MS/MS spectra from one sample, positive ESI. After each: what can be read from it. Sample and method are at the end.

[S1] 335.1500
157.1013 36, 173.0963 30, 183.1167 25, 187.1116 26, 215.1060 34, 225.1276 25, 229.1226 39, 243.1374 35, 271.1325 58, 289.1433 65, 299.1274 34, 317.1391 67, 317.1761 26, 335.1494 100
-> C18H23O6+; most likely C18H22O6 as [M+H]+. No structure assigned. RT 313 s.
Fragment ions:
335.1494: C18H23O6+ precursor
317.1391: C18H21O5+ (H2O lost)
299.1274: C18H19O4+ (2 H2O lost)
289.1433: C17H21O4+ (CH2O2 lost)
271.1325: C17H19O3+ (CH2O2 + H2O lost)
243.1374: C16H19O2+ (C2H4O4 lost)
229.1226: C15H17O2+
225.1276: C16H17O+
215.1060: C14H15O2+
187.1116: C13H15O+
183.1167: C14H15+
173.0963: C12H13O+
157.1013: C12H13+

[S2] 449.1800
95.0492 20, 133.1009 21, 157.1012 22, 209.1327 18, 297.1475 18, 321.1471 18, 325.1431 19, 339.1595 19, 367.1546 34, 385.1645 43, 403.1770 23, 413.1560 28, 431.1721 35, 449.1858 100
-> Formula candidates: C24H25N4O5+ (score 0.14, explains 94%). Mass differences fit CH2O2 + H2O to 385.1645. Fragments with one fitting formula: 157.1012 C12H13+, 133.1009 C10H13+, 95.0492 C6H7O+. RT 322 s.

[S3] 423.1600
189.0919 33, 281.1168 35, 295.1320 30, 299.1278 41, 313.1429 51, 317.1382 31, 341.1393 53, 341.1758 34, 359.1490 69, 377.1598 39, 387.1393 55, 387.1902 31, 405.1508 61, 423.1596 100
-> Probably not a sample metabolite as such: calcium adduct ion, CaC16H33NO7S+. This scan alone may not settle the call. RT 310 s.

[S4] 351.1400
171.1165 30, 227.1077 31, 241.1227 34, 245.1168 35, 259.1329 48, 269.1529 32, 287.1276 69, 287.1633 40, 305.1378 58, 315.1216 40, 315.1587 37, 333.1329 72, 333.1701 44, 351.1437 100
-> Fragments with one fitting formula: 171.1165 C13H15+. RT 327 s.

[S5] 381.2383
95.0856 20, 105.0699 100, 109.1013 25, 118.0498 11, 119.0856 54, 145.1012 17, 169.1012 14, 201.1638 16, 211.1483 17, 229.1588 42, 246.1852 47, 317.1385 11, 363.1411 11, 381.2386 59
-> Formula candidates: C20H33N2O5+ (score 0.39, explains 81%). Fragments with one fitting formula: 169.1012 C13H13+, 145.1012 C11H13+, 119.0856 C9H11+, 118.0498 C4H8NO3+, 109.1013 C8H13+, 105.0699 C8H9+, 95.0856 C7H11+. RT 320 s.

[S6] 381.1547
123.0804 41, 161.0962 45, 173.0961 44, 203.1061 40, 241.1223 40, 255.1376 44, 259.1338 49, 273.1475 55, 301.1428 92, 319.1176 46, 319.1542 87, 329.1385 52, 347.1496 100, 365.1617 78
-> C19H25O8+; most likely C19H24O8 as [M+H]+. No structure assigned. RT 310 s.
Fragment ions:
319.1542: C18H23O5+ (CH2O3 lost)
319.1176: C17H19O6+ (C2H6O2 lost)
301.1428: C18H21O4+ (CH4O4 lost)
259.1338: C16H19O3+
255.1376: C17H19O2+
241.1223: C16H17O2+
203.1061: C13H15O2+
173.0961: C12H13O+
161.0962: C11H13O+
123.0804: C8H11O+

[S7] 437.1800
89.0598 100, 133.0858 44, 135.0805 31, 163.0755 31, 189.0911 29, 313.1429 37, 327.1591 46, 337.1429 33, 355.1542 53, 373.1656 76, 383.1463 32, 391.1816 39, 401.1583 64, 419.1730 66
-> C22H29O9+; most likely C22H28O9 as [M+H]+. No structure assigned. Likely class: Prenol lipids. RT 314 s.
Fragment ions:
401.1583: C22H25O7+ (2 H2O lost)
373.1656: C21H25O6+ (CH2O2 + H2O lost)
355.1542: C21H23O5+ (CH6O4 lost)
337.1429: C21H21O4+
327.1591: C20H23O4+
313.1429: C19H21O4+
189.0911: C12H13O2+
163.0755: C10H11O2+
135.0805: C9H11O+
133.0858: C6H13O3+
89.0598: C4H9O2+

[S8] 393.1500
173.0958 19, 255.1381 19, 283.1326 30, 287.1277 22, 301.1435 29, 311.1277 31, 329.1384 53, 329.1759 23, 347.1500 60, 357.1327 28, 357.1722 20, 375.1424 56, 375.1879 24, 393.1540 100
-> Probably not a sample metabolite as such: calcium adduct ion, CaC15H31NO6S+. RT 312 s.

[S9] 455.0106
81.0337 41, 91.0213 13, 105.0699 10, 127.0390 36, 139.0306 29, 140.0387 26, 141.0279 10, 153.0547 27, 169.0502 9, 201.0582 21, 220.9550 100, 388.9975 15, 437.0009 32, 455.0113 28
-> Mass differences fit H2O to 437.0009. Fragments with one fitting formula: 153.0547 C8H9O3+, 127.0390 C6H7O3+, 105.0699 C8H9+, 81.0337 C5H5O+. RT 323 s.

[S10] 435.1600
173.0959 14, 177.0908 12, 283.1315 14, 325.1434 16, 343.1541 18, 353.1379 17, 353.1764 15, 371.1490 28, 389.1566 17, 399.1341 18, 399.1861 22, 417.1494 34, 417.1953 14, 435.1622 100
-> Probably not a sample metabolite as such: calcium adduct ion, CaC17H33NO7S+. RT 319 s.

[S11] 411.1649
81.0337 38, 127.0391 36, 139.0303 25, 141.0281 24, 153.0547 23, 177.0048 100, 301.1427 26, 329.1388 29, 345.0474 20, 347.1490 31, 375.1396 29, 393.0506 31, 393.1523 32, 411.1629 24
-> C20H27O9+; most likely C20H26O9 as [M+H]+. No structure assigned. RT 313 s.
Candidates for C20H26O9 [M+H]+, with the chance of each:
Bruceine D, CC1=CC(=O)C(O)C2(C)C1CC1OC(=O)C(O)C3(O)C4(C)OCC13C2C(O)C4O: 10%
not listed: 90%
Fragment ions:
411.1629: C20H27O9+ precursor
347.1490: C19H23O6+ (CH2O2 + H2O lost)
329.1388: C19H21O5+ (CH6O4 lost)
301.1427: C18H21O4+
153.0547: C8H9O3+
127.0391: C6H7O3+
81.0337: C5H5O+

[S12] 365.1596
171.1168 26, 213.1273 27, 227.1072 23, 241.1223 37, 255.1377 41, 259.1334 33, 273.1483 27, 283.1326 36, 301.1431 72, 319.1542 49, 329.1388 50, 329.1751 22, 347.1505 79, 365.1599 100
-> C19H25O7+; most likely C19H24O7 as [M+H]+. No structure assigned. RT 315 s.
Fragment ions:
365.1599: C19H25O7+ precursor
329.1388: C19H21O5+ (2 H2O lost)
319.1542: C18H23O5+ (CH2O2 lost)
301.1431: C18H21O4+ (CH2O2 + H2O lost)
283.1326: C18H19O3+ (CH6O4 lost)
273.1483: C17H21O3+ (C2H4O4 lost)
259.1334: C16H19O3+
255.1377: C17H19O2+
241.1223: C16H17O2+
227.1072: C15H15O2+
213.1273: C15H17O+
171.1168: C13H15+

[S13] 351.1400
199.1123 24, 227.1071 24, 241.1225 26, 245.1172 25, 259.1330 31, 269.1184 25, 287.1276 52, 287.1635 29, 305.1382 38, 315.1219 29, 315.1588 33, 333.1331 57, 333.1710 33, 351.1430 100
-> Unknown. RT 314 s.

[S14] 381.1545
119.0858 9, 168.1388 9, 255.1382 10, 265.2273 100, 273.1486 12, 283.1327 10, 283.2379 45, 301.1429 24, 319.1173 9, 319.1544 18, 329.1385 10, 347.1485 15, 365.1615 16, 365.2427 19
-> Probably not a sample metabolite as such: calcium adduct ion, CaC13H29N2O8+. RT 316 s.

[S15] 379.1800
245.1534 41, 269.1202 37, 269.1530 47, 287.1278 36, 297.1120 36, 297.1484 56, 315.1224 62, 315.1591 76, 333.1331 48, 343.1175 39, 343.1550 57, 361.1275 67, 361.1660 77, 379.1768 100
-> Probably not a sample metabolite as such: calcium adduct ion, CaC16H34NO4Cl+. RT 312 s.

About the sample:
Source given for the study: environmental samples
Mass spectrometer: Q Exactive
Study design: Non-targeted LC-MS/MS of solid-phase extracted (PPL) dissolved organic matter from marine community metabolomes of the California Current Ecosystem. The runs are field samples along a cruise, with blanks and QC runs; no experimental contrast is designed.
Material: seawater dissolved organic matter
Extract: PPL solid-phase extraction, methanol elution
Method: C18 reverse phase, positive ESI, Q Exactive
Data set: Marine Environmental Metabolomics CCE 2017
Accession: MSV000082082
